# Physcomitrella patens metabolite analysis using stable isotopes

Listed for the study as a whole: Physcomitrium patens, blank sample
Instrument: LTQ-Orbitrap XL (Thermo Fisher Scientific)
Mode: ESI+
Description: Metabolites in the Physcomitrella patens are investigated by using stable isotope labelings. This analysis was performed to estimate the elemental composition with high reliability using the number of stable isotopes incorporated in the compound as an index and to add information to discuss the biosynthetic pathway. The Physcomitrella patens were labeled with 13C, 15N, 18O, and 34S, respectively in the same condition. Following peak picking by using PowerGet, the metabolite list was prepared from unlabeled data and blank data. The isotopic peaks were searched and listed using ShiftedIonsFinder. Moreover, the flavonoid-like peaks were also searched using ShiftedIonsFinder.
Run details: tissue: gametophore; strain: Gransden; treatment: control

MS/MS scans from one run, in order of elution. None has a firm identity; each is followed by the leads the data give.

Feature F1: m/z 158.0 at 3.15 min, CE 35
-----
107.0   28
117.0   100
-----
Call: Reads as inorganic or metal-containing ion. This scan alone may not settle the call. Confidence 0.78.

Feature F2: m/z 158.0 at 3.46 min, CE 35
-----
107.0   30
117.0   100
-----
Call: Reads as inorganic or metal-containing ion. This scan alone may not settle the call. Confidence 0.78.

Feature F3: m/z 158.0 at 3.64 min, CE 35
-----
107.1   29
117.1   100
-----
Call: Reads as inorganic or metal-containing ion. This scan alone may not settle the call. Confidence 0.78.

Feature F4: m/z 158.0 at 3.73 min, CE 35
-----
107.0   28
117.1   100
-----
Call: Reads as inorganic or metal-containing ion. This scan alone may not settle the call. Confidence 0.78.

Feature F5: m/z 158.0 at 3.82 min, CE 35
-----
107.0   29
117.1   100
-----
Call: Reads as inorganic or metal-containing ion. This scan alone may not settle the call. Confidence 0.78.

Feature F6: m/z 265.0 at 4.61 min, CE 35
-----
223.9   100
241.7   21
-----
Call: Reads as inorganic or metal-containing ion. This scan alone may not settle the call. Confidence 0.78.

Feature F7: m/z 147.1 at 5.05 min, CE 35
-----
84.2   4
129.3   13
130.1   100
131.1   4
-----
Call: Tentative composition C6H15N2O2+. This ion alone may not settle the call.

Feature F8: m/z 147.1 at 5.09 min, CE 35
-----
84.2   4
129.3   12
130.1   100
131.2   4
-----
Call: Tentative composition C6H15N2O2+. This scan alone may not settle the call.

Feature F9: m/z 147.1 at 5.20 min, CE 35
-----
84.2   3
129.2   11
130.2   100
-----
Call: Tentative composition C6H15N2O2+. This scan alone may not settle the call.

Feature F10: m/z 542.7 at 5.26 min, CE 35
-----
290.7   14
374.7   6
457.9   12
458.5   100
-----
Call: Reads as inorganic or metal-containing ion. Confidence 0.65.

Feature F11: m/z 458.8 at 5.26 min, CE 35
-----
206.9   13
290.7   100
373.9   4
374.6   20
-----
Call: Reads as inorganic or metal-containing ion. This scan alone may not settle the call. Confidence 0.78.

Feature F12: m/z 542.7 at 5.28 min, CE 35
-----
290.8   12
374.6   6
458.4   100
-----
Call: Reads as inorganic or metal-containing ion. This scan alone may not settle the call. Confidence 0.78.

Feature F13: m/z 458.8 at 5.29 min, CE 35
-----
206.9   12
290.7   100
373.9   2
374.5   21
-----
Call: Reads as inorganic or metal-containing ion. Confidence 0.80.

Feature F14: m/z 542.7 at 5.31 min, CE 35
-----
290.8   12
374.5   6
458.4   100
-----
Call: Reads as inorganic or metal-containing ion. This scan alone may not settle the call. Confidence 0.78.

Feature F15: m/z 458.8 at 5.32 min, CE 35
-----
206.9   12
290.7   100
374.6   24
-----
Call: Reads as inorganic or metal-containing ion. This scan alone may not settle the call. Confidence 0.78.

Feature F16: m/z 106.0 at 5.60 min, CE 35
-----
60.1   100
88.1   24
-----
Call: Composition C3H8NO3+; not identified further. This scan alone may not settle the call.

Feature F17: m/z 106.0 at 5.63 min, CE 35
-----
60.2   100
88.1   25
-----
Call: Composition C3H8NO3+; not identified further. This scan alone may not settle the call.

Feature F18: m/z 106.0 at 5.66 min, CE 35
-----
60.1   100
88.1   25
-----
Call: Composition C3H8NO3+; not identified further. This scan alone may not settle the call.

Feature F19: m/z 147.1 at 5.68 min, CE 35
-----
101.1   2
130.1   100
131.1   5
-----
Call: Tentative composition C5H11N2O3+. This scan alone may not settle the call.

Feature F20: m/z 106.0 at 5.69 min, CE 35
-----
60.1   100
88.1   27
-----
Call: Composition C3H8NO3+; not identified further. This scan alone may not settle the call.

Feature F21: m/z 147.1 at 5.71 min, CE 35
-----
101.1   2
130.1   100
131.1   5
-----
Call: Tentative composition C5H11N2O3+. This ion alone may not settle the call.

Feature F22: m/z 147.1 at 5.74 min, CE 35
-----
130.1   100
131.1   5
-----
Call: Composition C5H11N2O3+; not identified further. Confidence 0.96.
